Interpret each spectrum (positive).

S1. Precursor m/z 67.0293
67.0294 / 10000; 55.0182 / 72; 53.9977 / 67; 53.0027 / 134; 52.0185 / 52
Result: Ion formula probably C3H3N2+. Possibly formed in the source. Eluted at 355 s.

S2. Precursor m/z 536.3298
518.3254 / 582 (C26H49NO7P+); 185.0771 / 570; 184.0735 / 10000 (C5H15NO4P+); 124.9999 / 525 (C2H6O4P+); 104.1070 / 3130 (C5H14NO+)
86.0964 / 1220 (C5H12N+)
Result: A weak lead: LPC 18:2;O, C26H50NO8P, [M+H]+. Eluted at 259 s.

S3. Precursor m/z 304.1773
304.1744 / 10000 (precursor); 187.1083 / 1967; 159.1125 / 4502; 143.0705 / 3389 (C7H11O3+); 125.0597 / 4468 (C7H9O2+)
120.0658 / 2477 (C4H10NO3+); 116.0706 / 3262 (C5H10NO2+); 113.0709 / 5425; 86.0964 / 4717 (C5H12N+); 85.0284 / 6997 (C4H5O2+)
84.0808 / 2126 (C5H10N+); 74.0602 / 2266 (C3H8NO+); 72.0810 / 4976 (C4H10N+); 70.0654 / 4011 (C4H8N+)
Result: A weak lead: CAR 7:1;O2, C14H25NO6, [M+H]+. This scan alone may not settle the call. Eluted at 76 s.

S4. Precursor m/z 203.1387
186.0585 / 3267; 168.0654 / 1455; 144.0657 / 4138 (C6H10NO3+); 138.0551 / 10000; 132.1020 / 4387 (C6H14NO2+)
126.0551 / 6655 (C6H8NO2+); 120.0808 / 1636 (C8H10N+); 116.0707 / 1709 (C5H10NO2+); 86.0964 / 7017 (C5H12N+); 84.0808 / 1503 (C5H10N+)
84.0444 / 3164 (C4H6NO+); 82.0652 / 1426 (C5H8N+); 72.0810 / 1578 (C4H10N+); 60.0448 / 1952 (C2H6NO+)
Result: Likely formula C9H18N2O3 ([M+H]+, ion C9H19N2O3+). Likely class: Carboxylic acids and derivatives. Eluted at 49 s.
Candidates for C9H18N2O3 [M+H]+, with the chance of each: Ala-Ile, CCC(C)C(NC(=O)C(C)N)C(=O)O: 0.07; Ala-Leu, CC(C)CC(NC(=O)C(C)N)C(=O)O: 0.06; something else: 0.87

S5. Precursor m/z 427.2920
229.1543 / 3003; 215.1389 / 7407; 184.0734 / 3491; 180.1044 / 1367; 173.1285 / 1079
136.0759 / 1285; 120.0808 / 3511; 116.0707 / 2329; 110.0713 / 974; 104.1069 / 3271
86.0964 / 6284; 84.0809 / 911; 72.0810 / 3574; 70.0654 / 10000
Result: Fragments with one fitting formula: 120.0808 C8H10N+, 116.0707 C5H10NO2+, 104.1069 C5H14NO+, 86.0964 C5H12N+, 84.0809 C5H10N+, 72.0810 C4H10N+, 70.0654 C4H8N+. Eluted at 136 s.

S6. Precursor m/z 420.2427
357.2416 / 2600; 339.2311 / 4927; 277.2197 / 2856 (C15H33O2S+); 135.1172 / 3223 (C10H15+); 133.1028 / 2311
131.0873 / 2008; 126.0221 / 10000 (C2H8NO3S+); 121.1011 / 3931 (C9H13+); 119.0869 / 2212; 109.1022 / 2269 (C8H13+)
107.0866 / 2030 (C8H11+); 95.0854 / 4470 (C7H11+); 93.0698 / 3257 (C7H9+); 81.0700 / 3381 (C6H9+)
Result: Likely formula C20H37NO6S ([M+H]+, ion C20H38NO6S+). This scan alone may not settle the call. Eluted at 271 s.

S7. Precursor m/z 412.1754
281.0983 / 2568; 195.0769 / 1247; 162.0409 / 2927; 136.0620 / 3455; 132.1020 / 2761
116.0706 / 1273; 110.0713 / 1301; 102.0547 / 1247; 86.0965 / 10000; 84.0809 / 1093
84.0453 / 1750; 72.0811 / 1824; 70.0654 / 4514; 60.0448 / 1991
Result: Fragments with one fitting formula: 116.0706 C5H10NO2+, 102.0547 C4H8NO2+, 86.0965 C5H12N+, 84.0809 C5H10N+, 84.0453 C4H6NO+, 72.0811 C4H10N+, 70.0654 C4H8N+, 60.0448 C2H6NO+. Eluted at 104 s.

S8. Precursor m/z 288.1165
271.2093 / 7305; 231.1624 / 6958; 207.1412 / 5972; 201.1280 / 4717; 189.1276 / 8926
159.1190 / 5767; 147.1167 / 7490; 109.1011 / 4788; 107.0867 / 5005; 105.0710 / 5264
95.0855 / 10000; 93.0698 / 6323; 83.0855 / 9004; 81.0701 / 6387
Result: Fragments with one fitting formula: 147.1167 C11H15+, 109.1011 C8H13+, 105.0710 C8H9+, 95.0855 C7H11+, 93.0698 C7H9+, 83.0855 C6H11+, 81.0701 C6H9+. Eluted at 208 s.

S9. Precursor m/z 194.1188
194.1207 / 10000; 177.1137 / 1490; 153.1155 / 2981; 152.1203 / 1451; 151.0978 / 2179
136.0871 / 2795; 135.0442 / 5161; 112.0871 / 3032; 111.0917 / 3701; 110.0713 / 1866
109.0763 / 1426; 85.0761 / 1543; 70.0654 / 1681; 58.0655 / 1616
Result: Mass differences fit C3H9N to 135.0442. Fragments with one fitting formula: 85.0761 C4H9N2+, 70.0654 C4H8N+, 58.0655 C3H8N+. Eluted at 336 s.

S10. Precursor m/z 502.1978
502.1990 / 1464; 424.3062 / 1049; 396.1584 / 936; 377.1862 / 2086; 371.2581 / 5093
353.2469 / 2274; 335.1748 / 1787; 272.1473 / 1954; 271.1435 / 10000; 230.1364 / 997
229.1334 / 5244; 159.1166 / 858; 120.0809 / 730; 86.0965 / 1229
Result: Fragments with one fitting formula: 159.1166 C12H15+, 120.0809 C8H10N+, 86.0965 C5H12N+. Eluted at 221 s.

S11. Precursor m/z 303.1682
189.1236 / 1049 (C8H17N2O3+); 187.1078 / 1471 (C8H15N2O3+); 185.1649 / 1238 (C10H21N2O+); 173.0558 / 1804 (C6H9N2O4+); 159.1126 / 4783 (C7H15N2O2+)
145.0608 / 1548 (C5H9N2O3+); 143.1180 / 1396 (C7H15N2O+); 132.1020 / 4817 (C6H14NO2+); 127.0502 / 5283 (C5H7N2O2+); 110.0713 / 1378 (C5H8N3+)
101.0709 / 1116 (C4H9N2O+); 86.0964 / 10000 (C5H12N+); 72.0810 / 2930 (C4H10N+); 70.0654 / 1475 (C4H8N+)
Result: Ion formula probably C12H23N4O5+. This spectrum alone may not be enough to confirm it. Eluted at 48 s.

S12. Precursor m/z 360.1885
245.1289 / 1963 (C14H17N2O2+); 217.1341 / 3489 (C13H17N2O+); 216.1132 / 938 (C12H14N3O+); 215.1390 / 3933 (C10H19N2O3+); 213.1234 / 1631 (C10H17N2O3+)
201.1237 / 1476 (C9H17N2O3+); 200.1395 / 1367 (C9H18N3O2+); 188.0708 / 1285 (C11H10NO2+); 132.0809 / 991 (C9H10N+); 120.0808 / 4033 (C8H10N+)
116.0707 / 1556 (C5H10NO2+); 86.0965 / 4973 (C5H12N+); 72.0810 / 1499 (C4H10N+); 70.0654 / 10000 (C4H8N+)
Result: Likely formula C19H25N3O4 ([M+H]+, ion C19H26N3O4+). Eluted at 138 s.
Candidates for C19H25N3O4 [M+H]+, with the chance of each: Pro-Phe-Pro, O=C(NC(Cc1ccccc1)C(=O)N1CCCC1C(=O)O)C1CCCN1: 0.49; Phe-Pro-Pro, NC(Cc1ccccc1)C(=O)N1CCCC1C(=O)N1CCCC1C(=O)O: 0.06; something else: 0.45

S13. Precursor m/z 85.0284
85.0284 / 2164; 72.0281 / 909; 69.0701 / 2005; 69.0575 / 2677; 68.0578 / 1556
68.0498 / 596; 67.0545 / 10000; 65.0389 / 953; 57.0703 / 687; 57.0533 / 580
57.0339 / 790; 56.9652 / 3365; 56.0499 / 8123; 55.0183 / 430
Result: The ion is C4H5O2+. Possibly formed in the source. Eluted at 17 s.

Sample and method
Source: Mus musculus
Mass spectrometer: Q-Exactive
Study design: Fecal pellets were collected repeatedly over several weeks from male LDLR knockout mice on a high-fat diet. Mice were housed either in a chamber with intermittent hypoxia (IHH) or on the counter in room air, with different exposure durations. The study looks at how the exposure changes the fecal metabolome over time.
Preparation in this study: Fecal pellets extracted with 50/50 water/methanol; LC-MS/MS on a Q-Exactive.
Run details: material: feces; treatment: room air control; time: collection 9; medium: high-fat diet; dose: 8 weeks; setting: On counter; latitude and longitude as deposited: 32.84 N, 117.26 W; genotype: LDLR knockout; cage: 4; extract: 50/50 water/methanol
Title: Mouse Fecal Metabolites
Keywords: Mouse, Fecal, Feces
Repository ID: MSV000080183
